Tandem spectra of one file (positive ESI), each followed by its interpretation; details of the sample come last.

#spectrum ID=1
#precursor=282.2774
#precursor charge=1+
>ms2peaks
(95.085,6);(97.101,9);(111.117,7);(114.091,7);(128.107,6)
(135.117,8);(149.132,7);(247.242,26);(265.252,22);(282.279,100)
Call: Tentatively the lipid FA 18:1 amide (C18H35NO, [M+H]+). (p = 0.61). Eluted at 18.5 min.
Peak assignments: 95.085: C7H11+ | 97.101: C7H13+ | 111.117: C8H15+ | 114.091: C6H12NO+ | 128.107: C7H14NO+ | 135.117: C10H15+ | 149.132: C11H17+ | 247.242: C18H31+ (loss of H2O + NH3) | 265.252: C18H33O+ (loss of NH3) | 282.279: precursor

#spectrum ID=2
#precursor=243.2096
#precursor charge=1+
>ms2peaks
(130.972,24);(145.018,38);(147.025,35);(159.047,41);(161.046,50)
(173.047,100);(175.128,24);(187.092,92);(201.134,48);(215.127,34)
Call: Best ion formula, uncertain: C18H27+. This ion alone may not settle the call. Some main peaks are unassigned, so the spectrum may be mixed. Eluted at 18.2 min.

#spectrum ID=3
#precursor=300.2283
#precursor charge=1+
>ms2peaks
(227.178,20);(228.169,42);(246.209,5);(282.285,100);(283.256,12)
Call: Best ion formula, uncertain: C18H31NNaO+. This ion alone may not settle the call. Some main peaks are unassigned, so the spectrum may be mixed. Eluted at 18.1 min.

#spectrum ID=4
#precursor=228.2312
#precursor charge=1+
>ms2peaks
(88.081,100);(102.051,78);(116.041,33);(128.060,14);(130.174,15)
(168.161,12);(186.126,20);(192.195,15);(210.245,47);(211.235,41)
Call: Best ion formula, uncertain: C14H30NO+. A better scan would help confirm this. Some main peaks are unassigned, so the spectrum may be mixed. Eluted at 18.1 min.

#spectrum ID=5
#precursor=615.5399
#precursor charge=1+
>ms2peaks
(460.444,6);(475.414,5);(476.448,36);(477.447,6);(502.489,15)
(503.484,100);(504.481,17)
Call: Likely inorganic or metal-containing ion. A better scan would help confirm this. (p = 0.74). Eluted at 18.5 min.

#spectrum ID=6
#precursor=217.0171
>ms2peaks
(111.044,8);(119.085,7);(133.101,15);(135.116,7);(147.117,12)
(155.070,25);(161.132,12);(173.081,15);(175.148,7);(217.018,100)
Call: Fragments with one fitting formula: 111.044 C6H7O2+. No formula scored well. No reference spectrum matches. Eluted at 18.2 min.

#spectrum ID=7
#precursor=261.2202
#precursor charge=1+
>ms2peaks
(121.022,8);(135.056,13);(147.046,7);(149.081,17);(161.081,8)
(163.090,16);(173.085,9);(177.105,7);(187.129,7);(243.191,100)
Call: Best ion formula, uncertain: C18H29O+. A better scan would help confirm this. Some main peaks are unassigned, so the spectrum may be mixed. Eluted at 18.2 min.

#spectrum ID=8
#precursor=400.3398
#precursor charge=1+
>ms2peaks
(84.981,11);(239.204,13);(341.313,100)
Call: Best ion formula, uncertain: C23H46NO4+. Some main peaks are unassigned, so the spectrum may be mixed. Eluted at 18.3 min.

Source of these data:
Sample origin: Homo sapiens
Acquired on: LTQ Orbitrap Velos
Preparation in this study: MPLEx chloroform/methanol extraction; lipid (organic) phase dried and analysed by LC-MS/MS in positive mode on an LTQ Orbitrap Velos.
Sample metadata: time: 12 hours; material: Calu-3 2B4 cells; method: lipidomics, positive mode; treatment: MERS-CoV expressing RFP infection
Title: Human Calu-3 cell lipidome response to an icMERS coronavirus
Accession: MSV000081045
